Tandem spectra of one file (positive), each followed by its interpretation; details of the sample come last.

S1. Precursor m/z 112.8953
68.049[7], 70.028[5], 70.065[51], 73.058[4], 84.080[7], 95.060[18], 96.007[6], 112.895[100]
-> Not annotated. RT 1.0 min.

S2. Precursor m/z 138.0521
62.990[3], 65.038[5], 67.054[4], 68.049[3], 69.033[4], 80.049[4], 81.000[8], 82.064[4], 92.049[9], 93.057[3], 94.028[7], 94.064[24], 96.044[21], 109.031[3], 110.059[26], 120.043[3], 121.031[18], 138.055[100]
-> Fragments with one fitting formula: 96.044 C5H6NO+, 94.028 C5H4NO+, 82.064 C5H8N+, 69.033 C4H5O+, 68.049 C4H6N+, 67.054 C5H7+. RT 1.2 min.

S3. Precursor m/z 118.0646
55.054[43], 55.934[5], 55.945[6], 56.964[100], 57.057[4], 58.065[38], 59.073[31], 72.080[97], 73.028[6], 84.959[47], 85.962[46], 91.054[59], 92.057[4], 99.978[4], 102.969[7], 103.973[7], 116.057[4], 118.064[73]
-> Tentative composition C8H8N+. May be an in-source fragment. Some main peaks are unassigned, so the spectrum may be mixed. RT 0.8 min.

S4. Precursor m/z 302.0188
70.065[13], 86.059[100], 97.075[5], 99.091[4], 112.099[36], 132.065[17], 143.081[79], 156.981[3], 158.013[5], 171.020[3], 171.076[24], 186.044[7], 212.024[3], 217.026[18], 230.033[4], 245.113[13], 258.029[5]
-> Fragments with one fitting formula: 97.075 C5H9N2+, 86.059 C4H8NO+, 70.065 C4H8N+. RT 1.2 min.

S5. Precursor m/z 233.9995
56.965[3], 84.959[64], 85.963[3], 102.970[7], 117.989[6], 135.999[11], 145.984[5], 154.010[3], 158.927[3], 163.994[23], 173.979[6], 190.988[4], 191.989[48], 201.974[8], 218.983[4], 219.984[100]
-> Likely inorganic or metal-containing ion. (p = 0.80). RT 0.8 min.

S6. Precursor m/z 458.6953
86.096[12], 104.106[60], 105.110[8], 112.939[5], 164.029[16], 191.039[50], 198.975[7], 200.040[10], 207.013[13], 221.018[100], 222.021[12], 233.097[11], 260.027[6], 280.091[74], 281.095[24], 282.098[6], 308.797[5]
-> Fragments with one fitting formula: 104.106 C5H14NO+, 86.096 C5H12N+. RT 1.0 min.

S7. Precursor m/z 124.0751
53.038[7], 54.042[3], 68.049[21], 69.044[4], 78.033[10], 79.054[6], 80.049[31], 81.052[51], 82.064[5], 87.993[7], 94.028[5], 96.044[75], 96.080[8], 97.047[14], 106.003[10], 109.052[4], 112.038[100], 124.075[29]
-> Ion C7H10NO+, likely [M+H]+ of C7H9NO; structure open. RT 0.2 min.

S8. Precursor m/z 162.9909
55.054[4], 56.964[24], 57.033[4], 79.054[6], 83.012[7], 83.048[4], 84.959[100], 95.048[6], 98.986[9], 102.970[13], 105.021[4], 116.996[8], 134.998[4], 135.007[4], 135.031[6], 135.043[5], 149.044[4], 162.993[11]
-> Likely inorganic or metal-containing ion. (p = 0.80). RT 0.9 min.

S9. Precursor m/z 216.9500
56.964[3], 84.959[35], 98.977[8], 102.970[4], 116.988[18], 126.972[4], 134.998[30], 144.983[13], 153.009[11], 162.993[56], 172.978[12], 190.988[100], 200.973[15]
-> Likely inorganic or metal-containing ion. This scan alone may not settle the call. (p = 0.78). RT 0.8 min.

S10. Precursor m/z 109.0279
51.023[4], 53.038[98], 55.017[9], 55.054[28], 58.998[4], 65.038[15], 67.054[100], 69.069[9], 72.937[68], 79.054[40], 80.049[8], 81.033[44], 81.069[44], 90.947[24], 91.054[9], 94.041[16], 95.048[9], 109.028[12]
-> Tentative composition C6H5O2+. Some main peaks are unassigned, so the spectrum may be mixed. RT 0.2 min.

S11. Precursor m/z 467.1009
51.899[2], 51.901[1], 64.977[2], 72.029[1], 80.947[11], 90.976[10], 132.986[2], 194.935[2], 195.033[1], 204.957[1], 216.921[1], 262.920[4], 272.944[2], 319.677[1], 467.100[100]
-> Likely inorganic or metal-containing ion. (p = 0.65). RT 0.9 min.

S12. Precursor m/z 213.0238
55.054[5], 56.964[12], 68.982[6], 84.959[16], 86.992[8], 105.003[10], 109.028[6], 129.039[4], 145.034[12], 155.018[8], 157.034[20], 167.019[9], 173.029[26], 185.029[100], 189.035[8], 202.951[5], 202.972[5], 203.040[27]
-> Neutral losses: CO to 185.029. Ranked ion formulas (unconfirmed): C6H13O4S2+ 0.11. RT 0.8 min.

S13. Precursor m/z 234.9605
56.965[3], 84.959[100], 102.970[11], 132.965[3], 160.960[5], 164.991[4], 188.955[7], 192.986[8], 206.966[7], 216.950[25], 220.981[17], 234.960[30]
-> Likely inorganic or metal-containing ion. (p = 0.80). RT 0.8 min.

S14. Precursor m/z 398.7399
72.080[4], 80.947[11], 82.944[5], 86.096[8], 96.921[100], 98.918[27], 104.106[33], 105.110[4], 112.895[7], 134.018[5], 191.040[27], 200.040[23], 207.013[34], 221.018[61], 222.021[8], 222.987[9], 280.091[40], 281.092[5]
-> Fragments with one fitting formula: 104.106 C5H14NO+, 86.096 C5H12N+. RT 1.0 min.

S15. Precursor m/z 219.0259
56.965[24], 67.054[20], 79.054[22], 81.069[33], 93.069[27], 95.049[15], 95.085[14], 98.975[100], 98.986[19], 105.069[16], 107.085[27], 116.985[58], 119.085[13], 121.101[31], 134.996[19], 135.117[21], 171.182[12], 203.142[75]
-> Fragments with one fitting formula: 95.049 C6H7O+, 79.054 C6H7+, 67.054 C5H7+. RT 1.1 min.

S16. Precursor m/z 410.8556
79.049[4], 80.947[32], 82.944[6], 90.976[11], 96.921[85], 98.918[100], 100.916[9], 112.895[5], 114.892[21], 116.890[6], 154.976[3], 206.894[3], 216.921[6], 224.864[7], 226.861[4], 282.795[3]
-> Likely inorganic or metal-containing ion. (p = 0.80). RT 1.0 min.

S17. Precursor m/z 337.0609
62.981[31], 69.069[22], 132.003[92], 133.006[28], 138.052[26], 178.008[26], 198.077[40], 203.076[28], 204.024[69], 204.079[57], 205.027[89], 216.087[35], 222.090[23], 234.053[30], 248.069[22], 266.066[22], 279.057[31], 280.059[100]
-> Fragments with one fitting formula: 69.069 C5H9+. RT 1.2 min.

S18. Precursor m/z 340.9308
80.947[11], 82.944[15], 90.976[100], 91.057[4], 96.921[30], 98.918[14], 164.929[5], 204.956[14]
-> Likely inorganic or metal-containing ion. (p = 0.80). RT 0.9 min.

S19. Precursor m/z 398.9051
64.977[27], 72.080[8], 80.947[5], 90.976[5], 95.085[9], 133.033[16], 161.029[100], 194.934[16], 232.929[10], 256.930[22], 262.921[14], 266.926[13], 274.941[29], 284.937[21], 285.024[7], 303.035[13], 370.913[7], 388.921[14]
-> Likely inorganic or metal-containing ion. (p = 0.65). RT 0.9 min.

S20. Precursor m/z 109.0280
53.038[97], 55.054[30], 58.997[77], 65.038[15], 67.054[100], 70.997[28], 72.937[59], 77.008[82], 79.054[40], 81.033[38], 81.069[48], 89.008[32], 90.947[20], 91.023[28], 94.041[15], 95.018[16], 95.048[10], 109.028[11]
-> Tentative composition C6H5O2+. Some main peaks are unassigned, so the spectrum may be mixed. RT 0.8 min.

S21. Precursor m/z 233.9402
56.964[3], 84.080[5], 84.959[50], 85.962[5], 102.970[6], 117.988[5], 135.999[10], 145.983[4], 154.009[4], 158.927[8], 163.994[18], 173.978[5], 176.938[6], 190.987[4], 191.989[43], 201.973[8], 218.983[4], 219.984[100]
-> Probably not a sample metabolite as such: calcium adduct ion, CaC7H2N2O3S+. (p = 0.57). RT 0.9 min.

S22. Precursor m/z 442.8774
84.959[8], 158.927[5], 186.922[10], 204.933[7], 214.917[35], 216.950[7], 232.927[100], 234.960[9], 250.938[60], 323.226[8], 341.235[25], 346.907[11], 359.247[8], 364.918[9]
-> Likely inorganic or metal-containing ion. (p = 0.80). RT 0.8 min.

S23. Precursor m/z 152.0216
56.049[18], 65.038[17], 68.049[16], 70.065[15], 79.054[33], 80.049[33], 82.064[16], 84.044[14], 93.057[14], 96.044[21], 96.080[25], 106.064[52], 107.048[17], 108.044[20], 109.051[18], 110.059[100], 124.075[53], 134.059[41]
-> Tentative composition C4H7KN3O+. This ion alone may not settle the call. Some main peaks are unassigned, so the spectrum may be mixed. RT 1.1 min.

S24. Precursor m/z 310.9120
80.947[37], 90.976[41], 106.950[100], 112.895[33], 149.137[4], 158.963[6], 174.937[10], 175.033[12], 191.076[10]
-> Likely inorganic or metal-containing ion. This scan alone may not settle the call. (p = 0.78). RT 0.9 min.

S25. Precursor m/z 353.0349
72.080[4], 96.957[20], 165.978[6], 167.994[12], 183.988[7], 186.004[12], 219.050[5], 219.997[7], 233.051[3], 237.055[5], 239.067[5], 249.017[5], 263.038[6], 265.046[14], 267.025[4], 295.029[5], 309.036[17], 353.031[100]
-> Likely metal adduct ion. (p = 0.65). RT 1.2 min.

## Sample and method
Organism: Homo sapiens
Acquired on: Orbitrap Fusion Lumos
Sample: extract: cold ethanol protein precipitation; material: plasma (NIST RM 8231 suite); method: C18 HSS T3, positive mode; group: suite 3 material C
Study: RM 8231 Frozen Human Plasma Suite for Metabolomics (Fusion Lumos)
